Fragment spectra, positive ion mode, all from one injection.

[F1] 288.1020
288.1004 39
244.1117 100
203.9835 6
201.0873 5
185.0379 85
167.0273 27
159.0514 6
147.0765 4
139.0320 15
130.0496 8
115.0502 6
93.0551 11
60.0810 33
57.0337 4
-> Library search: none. Candidate ion formulas, none certain: C11H18N3O4S+, score 0.41. Mass differences fit CO2 to 244.1117. Small ions: 130.0496 C5H8NO3+, 115.0502 C4H7N2O2+, 93.0551 C3H9O3+, 60.0810 C3H10N+. Observed at 0.9 min.

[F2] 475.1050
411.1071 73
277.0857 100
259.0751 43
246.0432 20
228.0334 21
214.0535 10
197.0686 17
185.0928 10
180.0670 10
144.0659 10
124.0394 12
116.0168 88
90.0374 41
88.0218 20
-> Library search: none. Formula: undetermined. Small ions: 144.0659 C6H10NO3+. Observed at 1.1 min.

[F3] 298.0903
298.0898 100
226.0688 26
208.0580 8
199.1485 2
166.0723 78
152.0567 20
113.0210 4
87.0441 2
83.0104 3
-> Ion C11H17NNaO7+, likely [M+Na]+ of C11H17NO7; structure open. Observed at 1.3 min.

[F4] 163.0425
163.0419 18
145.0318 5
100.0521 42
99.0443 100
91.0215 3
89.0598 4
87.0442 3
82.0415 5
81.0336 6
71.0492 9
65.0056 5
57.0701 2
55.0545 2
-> Ion C6H11O3S+, likely [M+H]+ of C6H10O3S; structure open. Observed at 1.7 min.
Peaks: 163.0419 = C6H11O3S+ (precursor) | 145.0318 = C6H9O2S+ (loss of H2O) | 99.0443 = C5H7O2+ (loss of CH4OS) | 81.0336 = C5H5O+ (loss of CH6O2S) | 71.0492 = C4H7O+ (loss of C2H4O2S) | 65.0056 = CH5OS+ (loss of C5H6O2)
Possible structures for C6H10O3S [M+H]+ (probability): C[S+]([O-])CCC=CC(=O)O (in silico) (10%) | something else (90%)

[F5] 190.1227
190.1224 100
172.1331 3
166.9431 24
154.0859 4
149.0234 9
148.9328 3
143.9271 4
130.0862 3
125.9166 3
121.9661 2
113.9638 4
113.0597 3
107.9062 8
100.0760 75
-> Ion C12H16NO+, likely [M+H]+ of C12H15NO; structure open. Observed at 2.2 min.
Peaks: 190.1224 = C12H16NO+ (precursor) | 100.0760 = C5H10NO+ (loss of C7H6)
Possible structures for C12H15NO [M+H]+ (probability): 1,4-dimethyl-3-phenylazetidine-2-carbaldehyde, CC1C(c2ccccc2)C(C=O)N1C (8%) | N-cyclohepta-1,3,6-trien-1-yl-N-prop-2-enylacetamide, C=CCN(C(C)=O)C1=CC=CCC=C1 (6%) | 2-phenyl-1-oxa-6-azaspiro[2.5]octane, c1ccc(C2OC23CCNCC3)cc1 (4%) | something else (82%)

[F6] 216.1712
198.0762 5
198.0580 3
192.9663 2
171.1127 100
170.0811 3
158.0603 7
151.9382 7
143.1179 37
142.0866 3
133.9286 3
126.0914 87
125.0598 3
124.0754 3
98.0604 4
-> Ion C10H22N3O2+, likely [M+H]+ of C10H21N3O2; structure open. Observed at 2.3 min.
Peaks: 171.1127 = C8H15N2O2+ (loss of C2H7N) | 143.1179 = C7H15N2O+ (loss of C3H7NO) | 126.0914 = C7H12NO+ (loss of C3H10N2O)

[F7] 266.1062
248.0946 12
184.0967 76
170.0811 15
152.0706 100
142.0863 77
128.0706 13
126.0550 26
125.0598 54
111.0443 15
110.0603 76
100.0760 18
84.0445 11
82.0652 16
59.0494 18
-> Best ion formula, uncertain: C10H20NO5S+. Observed at 2.3 min.
Peaks: 248.0946 = C10H18NO4S+ (loss of H2O) | 184.0967 = C9H14NO3+ (loss of CH6O2S) | 170.0811 = C8H12NO3+ (loss of C2H8O2S) | 152.0706 = C8H10NO2+ (loss of C2H10O3S) | 142.0863 = C7H12NO2+ (loss of C3H8O3S) | 128.0706 = C6H10NO2+ (loss of C4H10O3S) | 126.0550 = C6H8NO2+ (loss of C4H12O3S) | 125.0598 = C7H9O2+ (loss of C3H11NO3S) | 111.0443 = C6H7O2+ (loss of C4H13NO3S) | 110.0603 = C6H8NO+ (loss of C4H12O4S) | 100.0760 = C5H10NO+ (loss of C5H10O4S) | 84.0445 = C4H6NO+ (loss of C6H14O4S) | 82.0652 = C5H8N+ (loss of C5H12O5S) | 59.0494 = C3H7O+
Possible structures for C10H19NO5S [M+H]+ (probability): CCCS(=O)(=O)NC1COC2C(OC)COC12 (10%) | something else (90%)

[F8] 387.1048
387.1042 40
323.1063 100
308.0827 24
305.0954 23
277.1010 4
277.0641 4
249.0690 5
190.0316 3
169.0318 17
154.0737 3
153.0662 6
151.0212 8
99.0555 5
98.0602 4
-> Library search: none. Candidate ion formulas, none certain: C16H23N2O5S2+, score 0.17. Observed at 2.4 min.

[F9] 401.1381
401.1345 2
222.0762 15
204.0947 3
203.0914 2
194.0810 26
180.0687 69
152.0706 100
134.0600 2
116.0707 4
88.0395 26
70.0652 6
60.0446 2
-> Best ion formula, uncertain: C17H25N2O7S+. Observed at 2.4 min.
Peaks: 401.1345 = C17H25N2O7S+ (precursor) | 222.0762 = C11H12NO4+ (loss of C6H13NO3S) | 194.0810 = C10H12NO3+ | 180.0687 = C6H14NO3S+ | 152.0706 = C8H10NO2+ | 116.0707 = C5H10NO2+ | 88.0395 = C3H6NO2+ | 70.0652 = C4H8N+

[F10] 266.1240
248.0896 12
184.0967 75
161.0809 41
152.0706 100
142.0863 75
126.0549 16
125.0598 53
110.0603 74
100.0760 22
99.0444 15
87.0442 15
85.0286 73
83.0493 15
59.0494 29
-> Best ion formula, uncertain: C10H20NO7+. Observed at 2.5 min.
Peaks: 184.0967 = C9H14NO3+ (loss of CH6O4) | 161.0809 = C7H13O4+ (loss of C3H7NO3) | 152.0706 = C8H10NO2+ (loss of C2H10O5) | 142.0863 = C7H12NO2+ (loss of C3H8O5) | 126.0549 = C6H8NO2+ (loss of C4H12O5) | 125.0598 = C7H9O2+ (loss of C3H11NO5) | 110.0603 = C6H8NO+ (loss of C4H12O6) | 100.0760 = C5H10NO+ (loss of C5H10O6) | 99.0444 = C5H7O2+ (loss of C5H13NO5) | 87.0442 = C4H7O2+ (loss of C6H13NO5) | 85.0286 = C4H5O2+ (loss of C6H15NO5) | 83.0493 = C5H7O+ (loss of C5H13NO6) | 59.0494 = C3H7O+

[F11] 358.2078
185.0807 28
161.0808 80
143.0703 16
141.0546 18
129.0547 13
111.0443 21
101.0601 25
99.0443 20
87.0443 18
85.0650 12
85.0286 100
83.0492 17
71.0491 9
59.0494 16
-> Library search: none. Candidate ion formulas, none certain: C14H32NO9+, score 0.47. Small ions: 101.0601 C5H9O2+, 99.0443 C5H7O2+, 87.0443 C4H7O2+, 85.0286 C4H5O2+, 59.0494 C3H7O+. Observed at 2.5 min.

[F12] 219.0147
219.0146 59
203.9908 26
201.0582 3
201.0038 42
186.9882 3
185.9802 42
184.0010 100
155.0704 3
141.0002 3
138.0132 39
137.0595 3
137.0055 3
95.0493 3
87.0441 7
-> Ion C8H11O3S2+, likely [M+H]+ of C8H10O3S2; structure open. Observed at 2.5 min.
Peaks: 219.0146 = C8H11O3S2+ (precursor) | 203.9908 = C7H8O3S2+• | 201.0038 = C8H9O2S2+ (loss of H2O) | 185.9802 = C7H6O2S2+• | 184.0010 = C8H8OS2+• | 138.0132 = C7H6OS+• | 87.0441 = C4H7O2+ (loss of C4H4OS2)
Possible structures for C8H10O3S2 [M+H]+ (probability): Cc1ccc(S(C)=O)cc1S(=O)O (14%) | COc1c(C(=O)O)sc(SC)c1C (3%) | something else (83%)

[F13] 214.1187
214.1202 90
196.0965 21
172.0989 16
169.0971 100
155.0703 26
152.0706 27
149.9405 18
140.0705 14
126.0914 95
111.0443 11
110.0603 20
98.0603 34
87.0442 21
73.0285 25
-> Ion C9H16N3O3+, likely [M+H]+ of C9H15N3O3; structure open. Observed at 2.6 min.
Peaks: 214.1202 = C9H16N3O3+ (precursor) | 169.0971 = C8H13N2O2+ (loss of CH3NO) | 155.0703 = C8H11O3+ (loss of CH5N3) | 152.0706 = C8H10NO2+ (loss of CH6N2O) | 140.0705 = C7H10NO2+ (loss of C2H6N2O) | 126.0914 = C7H12NO+ (loss of C2H4N2O2) | 111.0443 = C6H7O2+ (loss of C3H9N3O) | 110.0603 = C6H8NO+ (loss of C3H8N2O2) | 98.0603 = C5H8NO+ (loss of C4H8N2O2) | 87.0442 = C4H7O2+ (loss of C5H9N3O) | 73.0285 = C3H5O2+ (loss of C6H11N3O)
Possible structures for C9H15N3O3 [M+H]+ (probability): N'-[3-(2-oxopyrrolidin-1-yl)propyl]oxamide, NC(=O)C(=O)NCCCN1CCCC1=O (26%) | something else (74%)

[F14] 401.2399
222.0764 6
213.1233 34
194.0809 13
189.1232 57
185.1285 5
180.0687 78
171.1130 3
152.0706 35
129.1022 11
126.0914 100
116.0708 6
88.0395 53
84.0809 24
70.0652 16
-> Best ion formula, uncertain: C18H33N4O6+. Observed at 2.6 min.
Peaks: 213.1233 = C10H17N2O3+ (loss of C8H16N2O3) | 194.0809 = C10H12NO3+ | 189.1232 = C8H17N2O3+ | 185.1285 = C9H17N2O2+ | 180.0687 = C12H8N2+• | 152.0706 = C8H10NO2+ | 129.1022 = C6H13N2O+ | 126.0914 = C7H12NO+ | 116.0708 = C5H10NO2+ | 88.0395 = C3H6NO2+ | 84.0809 = C5H10N+ | 70.0652 = C4H8N+
Possible structures for C18H32N4O6 [M+H]+ (probability): CC(=O)NCCCCC(NC(=O)C(CCCCNC(C)=O)NC(C)=O)C(=O)O (6%) | CCOC(=O)C(C)NC(=O)C(C)NC(=O)C(CCCCNC(C)=O)NC(C)=O (in silico) (4%) | something else (90%)

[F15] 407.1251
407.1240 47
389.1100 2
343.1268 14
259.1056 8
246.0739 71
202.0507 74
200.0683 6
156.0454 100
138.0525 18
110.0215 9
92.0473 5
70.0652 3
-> Ion C17H24N2NaO6S+, likely [M+Na]+ of C17H24N2O6S; structure open. Class: Carboxylic acids and derivatives. This ion alone may not settle the call. Observed at 2.9 min.
Peaks: 407.1240 = C17H24N2NaO6S+ (precursor) | 343.1268 = C16H20N2NaO5+ (loss of CH4OS) | 259.1056 = C12H16N2NaO3+ (loss of C5H8O3S) | 246.0739 = C11H13NNaO4+ (loss of C6H11NO2S) | 200.0683 = C10H11NNaO2+ | 138.0525 = C5H9NNaO2+ | 110.0215 = C3H5NNaO2+ | 92.0473 = C4H7NNa+

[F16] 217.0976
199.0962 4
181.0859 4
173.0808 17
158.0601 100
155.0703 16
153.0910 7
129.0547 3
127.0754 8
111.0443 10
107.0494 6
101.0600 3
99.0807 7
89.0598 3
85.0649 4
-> Ion C12H13N2O2+, likely [M+H]+ of C12H12N2O2; structure open. Observed at 3.0 min.
Peaks: 158.0601 = C10H8NO+ (loss of C2H5NO) | 111.0443 = C6H7O2+ (loss of C6H6N2) | 107.0494 = C7H7O+ (loss of C5H6N2O) | 85.0649 = C5H9O+ (loss of C7H4N2O)

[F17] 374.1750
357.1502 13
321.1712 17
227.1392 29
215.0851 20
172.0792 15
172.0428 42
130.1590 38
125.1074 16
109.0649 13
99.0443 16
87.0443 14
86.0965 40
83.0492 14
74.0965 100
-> Composition C16H28N3O5S+; not identified further. Class: Carboxylic acids and derivatives. A better scan would help confirm this. Observed at 3.3 min.
Peaks: 357.1502 = C16H25N2O5S+ (loss of NH3) | 227.1392 = C11H19N2O3+ (loss of C5H9NO2S) | 215.0851 = C9H15N2O2S+ (loss of C7H13NO3) | 172.0792 = C8H14NOS+ | 172.0428 = C7H10NO2S+ | 130.1590 = C8H20N+ | 125.1074 = C7H13N2+ | 109.0649 = C7H9O+ | 99.0443 = C5H7O2+ | 87.0443 = C4H7O2+ | 86.0965 = C5H12N+ | 83.0492 = C5H7O+ | 74.0965 = C4H12N+

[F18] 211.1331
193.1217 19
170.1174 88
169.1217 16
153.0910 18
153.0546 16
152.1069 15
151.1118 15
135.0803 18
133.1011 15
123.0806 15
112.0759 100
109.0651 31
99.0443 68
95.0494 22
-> Composition C12H19O3+; not identified further. Observed at 3.4 min.
Peaks: 193.1217 = C12H17O2+ (loss of H2O) | 169.1217 = C10H17O2+ (loss of C2H2O) | 153.0910 = C9H13O2+ (loss of C3H6O) | 153.0546 = C8H9O3+ (loss of C4H10) | 151.1118 = C10H15O+ (loss of C2H4O2) | 135.0803 = C9H11O+ (loss of C3H8O2) | 133.1011 = C10H13+ (loss of C2H6O3) | 123.0806 = C8H11O+ (loss of C4H8O2) | 109.0651 = C7H9O+ (loss of C5H10O2) | 99.0443 = C5H7O2+ (loss of C7H12O) | 95.0494 = C6H7O+ (loss of C6H12O2)

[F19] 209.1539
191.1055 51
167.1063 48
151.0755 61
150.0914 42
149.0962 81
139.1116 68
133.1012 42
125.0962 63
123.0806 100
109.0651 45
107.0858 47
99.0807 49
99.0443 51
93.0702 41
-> Ion C13H21O2+, likely [M+H]+ of C13H20O2; structure open. Observed at 3.7 min.
Peaks: 167.1063 = C10H15O2+ (loss of C3H6) | 151.0755 = C9H11O2+ (loss of C4H10) | 149.0962 = C10H13O+ (loss of C3H8O) | 139.1116 = C9H15O+ (loss of C4H6O) | 133.1012 = C10H13+ (loss of C3H8O2) | 125.0962 = C8H13O+ (loss of C5H8O) | 123.0806 = C8H11O+ (loss of C5H10O) | 109.0651 = C7H9O+ (loss of C6H12O) | 107.0858 = C8H11+ (loss of C5H10O2) | 99.0807 = C6H11O+ (loss of C7H10O) | 99.0443 = C5H7O2+ (loss of C8H14) | 93.0702 = C7H9+ (loss of C6H12O2)
Possible structures for C13H20O2 [M+H]+ (probability): CC(=O)C=CC12OC1(C)CCCC2(C)C (19%) | 3,5,5-trimethyl-4-(3-oxobutyl)cyclohex-2-en-1-one, CC(=O)CCC1C(C)=CC(=O)CC1(C)C (9%) | something else (72%)

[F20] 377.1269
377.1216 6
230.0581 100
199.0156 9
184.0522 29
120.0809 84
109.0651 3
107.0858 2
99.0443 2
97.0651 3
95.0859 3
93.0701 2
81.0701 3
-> Best ion formula, uncertain: C19H22ClN2O4+. Observed at 3.7 min.
Peaks: 230.0581 = C10H13ClNO3+ (loss of C9H9NO) | 199.0156 = C9H8ClO3+ (loss of C10H14N2O) | 184.0522 = C9H11ClNO+ (loss of C10H11NO3) | 120.0809 = C8H10N+

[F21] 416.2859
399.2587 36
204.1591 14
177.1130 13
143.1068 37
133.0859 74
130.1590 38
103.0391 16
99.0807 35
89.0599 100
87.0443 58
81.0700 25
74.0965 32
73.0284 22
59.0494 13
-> Best ion formula, uncertain: C18H42NO9+. Observed at 3.8 min.
Peaks: 399.2587 = C18H39O9+ (loss of NH3) | 204.1591 = C10H22NO3+ | 177.1130 = C8H17O4+ | 143.1068 = C8H15O2+ | 133.0859 = C6H13O3+ | 103.0391 = C4H7O3+ | 99.0807 = C6H11O+ | 89.0599 = C4H9O2+ | 87.0443 = C4H7O2+ | 81.0700 = C6H9+ | 73.0284 = C3H5O2+ | 59.0494 = C3H7O+

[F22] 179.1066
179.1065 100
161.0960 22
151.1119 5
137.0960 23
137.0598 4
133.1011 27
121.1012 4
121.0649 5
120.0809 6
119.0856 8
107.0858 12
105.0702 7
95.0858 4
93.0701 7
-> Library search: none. Formula: undetermined. Mass differences fit H2O to 161.0960, C2H2O to 137.0960, CH2O2 to 133.1011, C2H4O2 to 119.0856. Small ions: 133.1011 C10H13+, 121.1012 C9H13+, 120.0809 C8H10N+, 119.0856 C9H11+, 107.0858 C8H11+, 105.0702 C8H9+, 95.0858 C7H11+, 93.0701 C7H9+. Often a marker: 120.0809 (phenylalanine immonium); isomers are possible. Observed at 4.1 min.

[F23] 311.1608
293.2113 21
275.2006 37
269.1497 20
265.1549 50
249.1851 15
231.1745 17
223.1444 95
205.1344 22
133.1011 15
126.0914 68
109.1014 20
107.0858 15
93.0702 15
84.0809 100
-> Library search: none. Candidate ion formulas, none certain: C15H23N2O5+, score 0.79. If right, neutral C15H22N2O5, [M+H]+. If C15H23N2O5+: assigned ions: 269.1497 C13H21N2O4+, 265.1549 C14H21N2O3+, 223.1444 C12H19N2O2+, 205.1344 C12H17N2O+, 133.1011 C10H13+, 126.0914 C7H12NO+, 109.1014 C8H13+, 107.0858 C8H11+, 93.0702 C7H9+, 84.0809 C5H10N+. Mass differences fit C2H2O to 269.1497, CH2O2 to 265.1549. Observed at 4.6 min.

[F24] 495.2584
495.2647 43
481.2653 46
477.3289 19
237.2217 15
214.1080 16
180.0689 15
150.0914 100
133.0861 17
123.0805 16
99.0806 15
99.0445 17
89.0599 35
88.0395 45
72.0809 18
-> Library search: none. Formula: undetermined. Small ions: 99.0445 C5H7O2+, 89.0599 C4H9O2+, 88.0395 C3H6NO2+, 72.0809 C4H10N+. Often a marker: 89.0599 (polyethylene glycol unit); isomers are possible. Observed at 4.7 min.

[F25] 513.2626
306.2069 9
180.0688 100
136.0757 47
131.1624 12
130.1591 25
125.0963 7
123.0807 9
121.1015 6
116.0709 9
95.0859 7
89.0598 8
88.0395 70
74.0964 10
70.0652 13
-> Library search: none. Formula: undetermined. Small ions: 130.1591 C8H20N+, 121.1015 C9H13+, 116.0709 C5H10NO2+, 95.0859 C7H11+, 89.0598 C4H9O2+, 88.0395 C3H6NO2+, 74.0964 C4H12N+, 70.0652 C4H8N+. Observed at 5.1 min.

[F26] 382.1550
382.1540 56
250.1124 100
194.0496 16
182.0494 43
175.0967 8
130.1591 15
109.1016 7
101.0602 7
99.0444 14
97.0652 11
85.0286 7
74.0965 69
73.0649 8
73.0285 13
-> Ion C16H24N5O4S+, likely [M+H]+ of C16H23N5O4S; structure open. Class: Purine nucleosides. Observed at 5.2 min.
Peaks: 382.1540 = C16H24N5O4S+ (precursor) | 250.1124 = C11H16N5S+ (loss of C5H8O4) | 194.0496 = C7H8N5S+ (loss of C9H16O4) | 175.0967 = C8H15O4+ | 130.1591 = C8H20N+ | 109.1016 = C8H13+ | 101.0602 = C5H9O2+ | 99.0444 = C5H7O2+ | 97.0652 = C6H9O+ | 85.0286 = C4H5O2+ | 74.0965 = C4H12N+ | 73.0649 = C4H9O+ | 73.0285 = C3H5O2+
Possible structures for C16H23N5O4S [M+H]+ (probability): CSc1nc(NCC=C(C)C)c2ncn(C3OC(CO)C(O)C3O)c2n1 (38%) | C=C(C)CCNc1nc(SC)nc2c1ncn2C1OC(CO)C(O)C1O (7%) | CSc1nc2c(NCC=C(C)C)ncnc2n1C1OC(CO)C(O)C1O (5%) | something else (50%)

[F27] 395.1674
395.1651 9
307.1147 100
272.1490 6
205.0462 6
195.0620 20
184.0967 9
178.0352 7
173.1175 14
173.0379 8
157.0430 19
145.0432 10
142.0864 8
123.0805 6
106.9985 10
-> Best ion formula, uncertain: C18H28NaO8+. This ion alone may not settle the call. Observed at 5.4 min.
Peaks: 395.1651 = C18H28NaO8+ (precursor) | 307.1147 = C14H20NaO6+ (loss of C4H8O2) | 205.0462 = C9H10NaO4+ (loss of C9H18O4) | 195.0620 = C8H12NaO4+ | 173.1175 = C9H17O3+ | 123.0805 = C8H11O+ | 106.9985 = C2H3O5+

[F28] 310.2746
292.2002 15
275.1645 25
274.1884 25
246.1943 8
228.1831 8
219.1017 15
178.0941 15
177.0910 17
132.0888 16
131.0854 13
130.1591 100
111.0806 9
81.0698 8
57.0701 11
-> Best ion formula, uncertain: C19H36NO2+. Much of the strong signal is not assigned to this ion. Observed at 5.8 min.

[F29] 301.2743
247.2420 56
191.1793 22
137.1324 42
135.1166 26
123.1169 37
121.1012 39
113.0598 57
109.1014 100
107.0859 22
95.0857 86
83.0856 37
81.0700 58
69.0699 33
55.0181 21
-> Ion C18H37O3+, likely [M+H]+ of C18H36O3; structure open. Observed at 6.7 min.
Peaks: 247.2420 = C18H31+ (loss of 3 H2O) | 137.1324 = C10H17+ (loss of C8H20O3) | 135.1166 = C10H15+ (loss of C8H22O3) | 123.1169 = C9H15+ (loss of C9H22O3) | 121.1012 = C9H13+ (loss of C9H24O3) | 113.0598 = C6H9O2+ (loss of C12H28O) | 109.1014 = C8H13+ (loss of C10H24O3) | 107.0859 = C8H11+ (loss of C10H26O3) | 95.0857 = C7H11+ | 83.0856 = C6H11+ | 81.0700 = C6H9+ | 69.0699 = C5H9+ | 55.0181 = C3H3O+

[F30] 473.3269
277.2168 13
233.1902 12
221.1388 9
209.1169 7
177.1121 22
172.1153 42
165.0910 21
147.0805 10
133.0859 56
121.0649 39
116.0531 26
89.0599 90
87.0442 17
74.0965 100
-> Ion C29H45O5+, likely [M+H]+ of C29H44O5; structure open. Observed at 8.3 min.
Peaks: 277.2168 = C18H29O2+ (loss of C11H16O3) | 233.1902 = C16H25O+ | 209.1169 = C12H17O3+ | 165.0910 = C10H13O2+ | 147.0805 = C10H11O+ | 121.0649 = C8H9O+ | 87.0442 = C4H7O2+

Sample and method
Species named by the depositors: Cyanobacteria
MS platform: Q Exactive
Preparation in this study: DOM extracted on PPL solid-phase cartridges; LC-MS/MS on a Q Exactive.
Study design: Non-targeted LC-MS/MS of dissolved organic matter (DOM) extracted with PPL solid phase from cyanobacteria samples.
Extract: PPL solid phase extraction
Material: dissolved organic matter PPL extract
Title: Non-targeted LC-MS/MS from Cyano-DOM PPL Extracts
